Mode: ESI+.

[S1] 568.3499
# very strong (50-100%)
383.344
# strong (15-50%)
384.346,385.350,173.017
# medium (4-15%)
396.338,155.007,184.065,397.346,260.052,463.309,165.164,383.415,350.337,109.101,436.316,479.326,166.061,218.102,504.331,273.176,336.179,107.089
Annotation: Fragments with one fitting formula: 165.164 C12H21+, 109.101 C8H13+. Formula: undetermined. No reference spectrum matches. Eluted at 482 s.

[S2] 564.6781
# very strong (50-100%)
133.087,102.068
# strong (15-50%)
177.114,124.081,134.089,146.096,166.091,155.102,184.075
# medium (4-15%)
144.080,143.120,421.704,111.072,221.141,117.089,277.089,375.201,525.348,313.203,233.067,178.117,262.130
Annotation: Fragments with one fitting formula: 146.096 C10H12N+, 144.080 C10H10N+. Formula: undetermined. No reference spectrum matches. Eluted at 182 s.

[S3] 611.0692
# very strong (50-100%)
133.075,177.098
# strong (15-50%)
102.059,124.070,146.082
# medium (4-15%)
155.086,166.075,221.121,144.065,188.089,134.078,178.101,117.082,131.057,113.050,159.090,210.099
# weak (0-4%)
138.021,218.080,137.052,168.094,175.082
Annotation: Fragments with one fitting formula: 144.065 C6H10NO3+, 133.075 C8H9N2+. Formula: undetermined. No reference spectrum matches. Eluted at 189 s.

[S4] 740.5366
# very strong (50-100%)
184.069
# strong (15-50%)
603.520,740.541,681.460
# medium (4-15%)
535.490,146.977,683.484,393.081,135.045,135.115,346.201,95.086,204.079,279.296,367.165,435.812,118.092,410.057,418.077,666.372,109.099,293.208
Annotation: Losses from the precursor: C3H9N to 681.460. Fragments with one fitting formula: 95.086 C7H11+. Formula: undetermined. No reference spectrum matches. Eluted at 566 s.

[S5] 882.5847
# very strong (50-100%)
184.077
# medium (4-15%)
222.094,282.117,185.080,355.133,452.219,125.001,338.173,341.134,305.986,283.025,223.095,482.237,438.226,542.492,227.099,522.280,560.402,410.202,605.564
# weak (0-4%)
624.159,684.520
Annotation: Best ion formula, uncertain: C48H85NO11P+. Eluted at 655 s.

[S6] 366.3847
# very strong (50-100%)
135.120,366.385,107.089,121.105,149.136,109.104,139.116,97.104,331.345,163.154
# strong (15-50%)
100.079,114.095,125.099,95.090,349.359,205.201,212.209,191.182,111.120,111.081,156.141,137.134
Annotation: Losses from the precursor: H2O + NH3 to 331.345. Fragments with one fitting formula: 163.154 C6H19N4O+. Formula: undetermined. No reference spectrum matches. Eluted at 696 s.

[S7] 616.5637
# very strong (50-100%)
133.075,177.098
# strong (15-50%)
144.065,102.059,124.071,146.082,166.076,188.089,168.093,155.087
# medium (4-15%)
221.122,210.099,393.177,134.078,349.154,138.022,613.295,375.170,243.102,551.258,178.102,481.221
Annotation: Fragments with one fitting formula: 144.065 C6H10NO3+, 133.075 C8H9N2+. Formula: undetermined. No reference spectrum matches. Eluted at 189 s.

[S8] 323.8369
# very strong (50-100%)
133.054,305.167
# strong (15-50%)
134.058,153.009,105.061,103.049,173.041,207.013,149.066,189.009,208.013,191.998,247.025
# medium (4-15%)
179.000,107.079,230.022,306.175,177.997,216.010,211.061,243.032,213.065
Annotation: Best ion formula, uncertain: C10H2BrCl2KN+. Much of the strong signal is not assigned to this ion. Eluted at 207 s.

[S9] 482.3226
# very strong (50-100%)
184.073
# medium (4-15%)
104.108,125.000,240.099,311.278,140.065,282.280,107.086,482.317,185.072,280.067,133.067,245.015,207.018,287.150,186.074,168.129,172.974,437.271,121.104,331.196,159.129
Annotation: Fragments with one fitting formula: 107.086 C8H11+. Formula: undetermined. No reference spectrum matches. Eluted at 319 s.

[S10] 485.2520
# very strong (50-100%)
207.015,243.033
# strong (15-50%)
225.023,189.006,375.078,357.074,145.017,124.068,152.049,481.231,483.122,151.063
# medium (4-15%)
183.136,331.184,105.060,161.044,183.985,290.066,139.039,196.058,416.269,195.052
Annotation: Fragments with one fitting formula: 139.039 C7H7O3+. Formula: undetermined. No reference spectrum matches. Eluted at 206 s.

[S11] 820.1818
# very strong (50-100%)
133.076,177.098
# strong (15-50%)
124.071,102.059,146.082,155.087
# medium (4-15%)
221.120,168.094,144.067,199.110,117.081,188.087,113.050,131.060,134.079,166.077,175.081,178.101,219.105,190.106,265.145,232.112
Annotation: Fragments with one fitting formula: 146.082 C6H12NO3+, 133.076 C8H9N2+. Formula: undetermined. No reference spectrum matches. Eluted at 199 s.

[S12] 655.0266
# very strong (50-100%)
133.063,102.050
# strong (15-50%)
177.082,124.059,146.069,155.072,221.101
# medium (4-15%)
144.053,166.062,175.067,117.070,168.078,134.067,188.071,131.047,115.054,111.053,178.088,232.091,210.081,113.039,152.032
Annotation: Fragments with one fitting formula: 117.070 C9H9+, 115.054 C9H7+. Formula: undetermined. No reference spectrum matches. Eluted at 191 s.

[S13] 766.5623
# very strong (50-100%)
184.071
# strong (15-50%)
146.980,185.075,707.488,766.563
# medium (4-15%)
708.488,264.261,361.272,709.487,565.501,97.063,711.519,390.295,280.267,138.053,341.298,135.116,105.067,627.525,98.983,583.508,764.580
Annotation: Losses from the precursor: C3H9N to 707.488. Fragments with one fitting formula: 135.116 C10H15+. Formula: undetermined. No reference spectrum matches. Eluted at 628 s.

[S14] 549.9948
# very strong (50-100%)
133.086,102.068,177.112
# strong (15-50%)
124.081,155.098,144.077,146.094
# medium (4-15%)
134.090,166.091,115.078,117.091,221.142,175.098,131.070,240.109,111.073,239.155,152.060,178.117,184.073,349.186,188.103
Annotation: Fragments with one fitting formula: 133.086 C6H13O3+, 117.091 C6H13O2+. Commonly read as 133.086 (polyethylene glycol unit), though other structures fit. Formula: undetermined. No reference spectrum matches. Eluted at 180 s.

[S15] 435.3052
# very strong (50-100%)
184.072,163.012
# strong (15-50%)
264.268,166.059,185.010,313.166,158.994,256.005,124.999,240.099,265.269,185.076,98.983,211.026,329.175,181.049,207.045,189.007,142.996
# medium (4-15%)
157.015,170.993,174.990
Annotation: Fragments with one fitting formula: 142.996 C5H3O5+. Formula: undetermined. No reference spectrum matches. Eluted at 985 s.

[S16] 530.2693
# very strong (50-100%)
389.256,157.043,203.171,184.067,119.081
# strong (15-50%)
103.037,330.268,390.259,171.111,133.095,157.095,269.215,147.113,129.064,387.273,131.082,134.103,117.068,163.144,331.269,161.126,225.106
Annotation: Fragments with one fitting formula: 119.081 C4H11N2O2+. Formula: undetermined. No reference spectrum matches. Eluted at 363 s.

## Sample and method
Species: Homo sapiens
Instrument: maXis
Material: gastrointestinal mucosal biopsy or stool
Method: organic extract, maXis
Data set: Human dataset
Keywords: Human, Gastrointestinal tract
Repository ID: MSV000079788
